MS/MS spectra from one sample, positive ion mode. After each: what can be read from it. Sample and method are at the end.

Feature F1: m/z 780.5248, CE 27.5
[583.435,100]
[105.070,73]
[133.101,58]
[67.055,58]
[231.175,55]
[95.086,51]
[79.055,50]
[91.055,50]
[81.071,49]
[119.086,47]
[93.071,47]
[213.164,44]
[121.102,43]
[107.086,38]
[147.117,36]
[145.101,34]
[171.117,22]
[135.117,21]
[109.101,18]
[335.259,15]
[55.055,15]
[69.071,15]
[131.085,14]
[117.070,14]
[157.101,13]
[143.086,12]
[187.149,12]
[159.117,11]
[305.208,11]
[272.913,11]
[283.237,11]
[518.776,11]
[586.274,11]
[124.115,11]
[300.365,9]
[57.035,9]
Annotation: Tentative composition C43H74NO11+. Confidence 0.59.
Fragment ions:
  583.435 C37H59O5+
  335.259 C21H35O3+
  231.175 C16H23O+
  213.164 C16H21+
  187.149 C14H19+
  171.117 C13H15+
  159.117 C12H15+
  157.101 C12H13+
  147.117 C11H15+
  145.101 C11H13+
  143.086 C11H11+
  135.117 C10H15+
  133.101 C10H13+
  131.085 C10H11+
  121.102 C9H13+
  119.086 C9H11+
  117.070 C9H9+
  109.101 C8H13+
  107.086 C8H11+
  105.070 C8H9+
  95.086 C7H11+
  93.071 C7H9+
  91.055 C7H7+
  81.071 C6H9+
  79.055 C6H7+
  69.071 C5H9+
  67.055 C5H7+
  55.055 C4H7+

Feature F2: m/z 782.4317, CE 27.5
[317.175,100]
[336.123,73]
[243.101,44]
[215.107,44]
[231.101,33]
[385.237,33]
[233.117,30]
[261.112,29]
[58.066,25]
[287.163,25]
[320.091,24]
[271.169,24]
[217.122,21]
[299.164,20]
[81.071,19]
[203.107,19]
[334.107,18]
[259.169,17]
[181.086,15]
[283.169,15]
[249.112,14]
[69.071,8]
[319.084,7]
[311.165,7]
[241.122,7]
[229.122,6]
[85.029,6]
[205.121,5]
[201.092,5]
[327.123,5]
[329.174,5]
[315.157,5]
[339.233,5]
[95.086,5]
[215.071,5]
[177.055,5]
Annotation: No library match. No confident formula. Low-mass fragments fit 85.029 C4H5O2+, 81.071 C6H9+.

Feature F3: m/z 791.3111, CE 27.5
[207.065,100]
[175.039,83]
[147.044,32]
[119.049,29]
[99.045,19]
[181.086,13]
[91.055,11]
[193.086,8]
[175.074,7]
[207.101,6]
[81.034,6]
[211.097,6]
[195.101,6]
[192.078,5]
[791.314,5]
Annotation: Tentative composition C39H51O17+. Confidence 0.75.
Fragment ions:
  791.314 C39H51O17+ (precursor)
  211.097 C11H15O4+
  207.101 C12H15O3+
  207.065 C11H11O4+
  195.101 C11H15O3+
  193.086 C11H13O3+
  181.086 C10H13O3+
  175.039 C10H7O3+
  147.044 C9H7O2+
  119.049 C8H7O+
  99.045 C5H7O2+
  91.055 C7H7+
  81.034 C5H5O+

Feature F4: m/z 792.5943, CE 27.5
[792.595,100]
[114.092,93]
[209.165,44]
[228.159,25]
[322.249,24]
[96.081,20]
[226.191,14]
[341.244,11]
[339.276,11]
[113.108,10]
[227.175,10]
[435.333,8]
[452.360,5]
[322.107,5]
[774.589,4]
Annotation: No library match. No confident formula. Low-mass fragments fit 114.092 C6H12NO+, 113.108 C6H13N2+, 96.081 C6H10N+.

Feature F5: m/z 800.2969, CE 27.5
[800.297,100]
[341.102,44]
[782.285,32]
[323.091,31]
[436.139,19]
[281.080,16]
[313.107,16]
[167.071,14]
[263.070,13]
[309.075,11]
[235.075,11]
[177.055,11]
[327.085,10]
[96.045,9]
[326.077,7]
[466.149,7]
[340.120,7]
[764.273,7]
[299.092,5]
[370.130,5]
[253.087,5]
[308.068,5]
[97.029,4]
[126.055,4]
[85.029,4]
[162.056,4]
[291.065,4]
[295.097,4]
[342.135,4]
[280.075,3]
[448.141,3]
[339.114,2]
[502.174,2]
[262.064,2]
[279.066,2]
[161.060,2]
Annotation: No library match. No confident formula. Losses from the precursor: H2O to 782.285. Low-mass fragments fit 167.071 C9H11O3+, 126.055 C6H8NO2+, 97.029 C5H5O2+, 96.045 C5H6NO+.

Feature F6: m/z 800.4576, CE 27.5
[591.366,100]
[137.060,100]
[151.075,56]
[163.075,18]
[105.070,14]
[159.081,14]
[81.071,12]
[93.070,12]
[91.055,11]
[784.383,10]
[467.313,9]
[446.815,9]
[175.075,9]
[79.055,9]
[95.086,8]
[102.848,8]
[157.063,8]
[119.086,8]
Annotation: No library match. No confident formula. Low-mass fragments fit 119.086 C9H11+, 105.070 C8H9+, 95.086 C7H11+, 93.070 C7H9+.

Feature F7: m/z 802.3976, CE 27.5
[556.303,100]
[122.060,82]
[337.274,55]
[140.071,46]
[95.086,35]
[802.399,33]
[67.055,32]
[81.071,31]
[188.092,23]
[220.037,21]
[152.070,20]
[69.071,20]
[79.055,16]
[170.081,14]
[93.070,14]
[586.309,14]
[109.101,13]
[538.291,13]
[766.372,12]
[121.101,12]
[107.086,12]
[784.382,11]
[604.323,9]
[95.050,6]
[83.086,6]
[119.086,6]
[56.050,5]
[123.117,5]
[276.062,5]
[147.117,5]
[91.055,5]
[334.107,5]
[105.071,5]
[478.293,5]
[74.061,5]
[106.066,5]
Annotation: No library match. No confident formula. Low-mass fragments fit 140.071 C7H10NO2+, 123.117 C9H15+, 122.060 C7H8NO+, 121.101 C9H13+, 119.086 C9H11+, 109.101 C8H13+, 107.086 C8H11+, 95.086 C7H11+, 95.050 C6H7O+, 93.070 C7H9+, 83.086 C6H11+, 81.071 C6H9+, 69.071 C5H9+.

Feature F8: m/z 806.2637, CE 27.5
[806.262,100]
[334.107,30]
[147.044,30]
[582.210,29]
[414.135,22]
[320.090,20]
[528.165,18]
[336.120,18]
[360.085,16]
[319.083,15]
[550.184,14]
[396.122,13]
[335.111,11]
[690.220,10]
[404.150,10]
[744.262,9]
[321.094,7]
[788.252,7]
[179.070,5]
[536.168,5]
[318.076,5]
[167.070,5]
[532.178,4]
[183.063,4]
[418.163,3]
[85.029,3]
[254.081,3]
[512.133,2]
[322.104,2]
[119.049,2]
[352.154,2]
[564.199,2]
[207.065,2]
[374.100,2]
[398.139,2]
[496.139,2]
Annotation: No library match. No confident formula. Losses from the precursor: H2O to 788.252. Low-mass fragments fit 85.029 C4H5O2+.

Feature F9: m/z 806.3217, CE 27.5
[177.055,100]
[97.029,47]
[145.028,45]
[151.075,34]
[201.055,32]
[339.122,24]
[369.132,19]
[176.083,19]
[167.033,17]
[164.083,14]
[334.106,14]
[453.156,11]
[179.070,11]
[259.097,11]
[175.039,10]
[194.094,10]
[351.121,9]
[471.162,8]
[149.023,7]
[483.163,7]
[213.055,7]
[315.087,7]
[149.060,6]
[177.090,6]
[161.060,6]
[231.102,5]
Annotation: C39H52NO17+; most likely C39H48O17 as [M+NH4]+. No structure assigned. Confidence 0.82.
Fragment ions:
  453.156 C25H25O8+
  369.132 C21H21O6+
  339.122 C20H19O5+
  334.106 C20H16NO4+
  315.087 C17H15O6+
  259.097 C15H15O4+
  231.102 C14H15O3+
  213.055 C13H9O3+
  201.055 C12H9O3+
  194.094 C11H14O3+•
  179.070 C10H11O3+
  177.090 C11H13O2+
  177.055 C10H9O3+
  176.083 C11H12O2+•
  175.039 C10H7O3+
  167.033 C8H7O4+
  164.083 C10H12O2+•
  161.060 C10H9O2+
  151.075 C9H11O2+
  149.060 C9H9O2+
  149.023 C8H5O3+
  145.028 C9H5O2+
  97.029 C5H5O2+

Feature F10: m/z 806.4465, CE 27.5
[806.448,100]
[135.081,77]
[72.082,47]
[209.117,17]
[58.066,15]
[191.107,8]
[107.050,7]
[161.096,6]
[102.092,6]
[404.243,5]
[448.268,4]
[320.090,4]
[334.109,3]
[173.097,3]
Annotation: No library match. No confident formula. Low-mass fragments fit 135.081 C9H11O+, 107.050 C7H7O+, 102.092 C5H12NO+.

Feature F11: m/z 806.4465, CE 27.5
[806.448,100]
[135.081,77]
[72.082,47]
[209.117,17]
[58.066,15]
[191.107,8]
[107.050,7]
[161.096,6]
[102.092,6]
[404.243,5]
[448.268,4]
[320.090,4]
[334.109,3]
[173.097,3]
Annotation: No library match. No confident formula. Low-mass fragments fit 135.081 C9H11O+, 107.050 C7H7O+, 102.092 C5H12NO+.

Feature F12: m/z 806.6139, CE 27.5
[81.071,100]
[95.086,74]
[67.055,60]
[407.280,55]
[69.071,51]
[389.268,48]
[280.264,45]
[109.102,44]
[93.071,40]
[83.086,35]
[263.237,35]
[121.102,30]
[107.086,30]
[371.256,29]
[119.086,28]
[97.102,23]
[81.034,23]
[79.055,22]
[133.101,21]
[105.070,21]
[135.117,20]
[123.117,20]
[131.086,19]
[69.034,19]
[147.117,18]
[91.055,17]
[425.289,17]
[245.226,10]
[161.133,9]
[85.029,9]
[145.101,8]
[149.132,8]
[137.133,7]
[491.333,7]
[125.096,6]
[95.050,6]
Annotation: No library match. No confident formula. Low-mass fragments fit 161.133 C12H17+, 149.132 C11H17+, 147.117 C11H15+, 145.101 C11H13+, 137.133 C10H17+, 135.117 C10H15+, 133.101 C10H13+, 131.086 C10H11+, 125.096 C8H13O+, 123.117 C9H15+, 121.102 C9H13+, 119.086 C9H11+, 109.102 C8H13+, 107.086 C8H11+, 105.070 C8H9+, 97.102 C7H13+, 95.086 C7H11+, 95.050 C6H7O+, 93.071 C7H9+, 91.055 C7H7+, 85.029 C4H5O2+, 83.086 C6H11+, 81.071 C6H9+, 79.055 C6H7+.

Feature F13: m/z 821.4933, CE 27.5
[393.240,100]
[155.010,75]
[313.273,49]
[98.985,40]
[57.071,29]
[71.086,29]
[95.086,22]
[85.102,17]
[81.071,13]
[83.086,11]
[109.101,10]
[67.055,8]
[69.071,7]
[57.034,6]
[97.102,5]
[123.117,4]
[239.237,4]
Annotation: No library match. No confident formula. Low-mass fragments fit 109.101 C8H13+, 95.086 C7H11+, 85.102 C6H13+, 83.086 C6H11+, 81.071 C6H9+.

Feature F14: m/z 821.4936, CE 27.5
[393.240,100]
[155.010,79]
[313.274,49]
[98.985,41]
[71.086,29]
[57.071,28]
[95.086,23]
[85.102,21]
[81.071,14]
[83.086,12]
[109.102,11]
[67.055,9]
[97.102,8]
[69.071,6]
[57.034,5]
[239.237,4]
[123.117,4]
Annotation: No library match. No confident formula. Low-mass fragments fit 109.102 C8H13+, 97.102 C7H13+, 95.086 C7H11+, 85.102 C6H13+, 83.086 C6H11+.

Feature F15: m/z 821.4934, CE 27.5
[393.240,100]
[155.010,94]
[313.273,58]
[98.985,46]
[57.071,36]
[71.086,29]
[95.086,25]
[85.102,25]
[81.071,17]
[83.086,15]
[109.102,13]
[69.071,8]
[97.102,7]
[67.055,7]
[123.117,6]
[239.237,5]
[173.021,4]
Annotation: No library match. No confident formula. Low-mass fragments fit 123.117 C9H15+, 109.102 C8H13+, 97.102 C7H13+, 95.086 C7H11+, 85.102 C6H13+, 83.086 C6H11+, 81.071 C6H9+.

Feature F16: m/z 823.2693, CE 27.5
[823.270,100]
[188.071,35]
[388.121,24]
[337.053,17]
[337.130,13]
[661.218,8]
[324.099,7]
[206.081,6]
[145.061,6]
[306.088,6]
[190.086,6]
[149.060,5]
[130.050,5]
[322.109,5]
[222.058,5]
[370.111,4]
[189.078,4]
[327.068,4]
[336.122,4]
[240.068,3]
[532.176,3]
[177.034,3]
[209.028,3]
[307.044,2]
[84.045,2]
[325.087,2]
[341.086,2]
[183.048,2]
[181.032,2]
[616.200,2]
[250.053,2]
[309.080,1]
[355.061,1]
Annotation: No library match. No confident formula. Losses from the precursor: C6H10O5 to 661.218. Low-mass fragments fit 145.061 C5H9N2O3+, 130.050 C5H8NO3+.

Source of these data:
Source given for the study: Coptis chinensis
Instrument: Q Exactive
Data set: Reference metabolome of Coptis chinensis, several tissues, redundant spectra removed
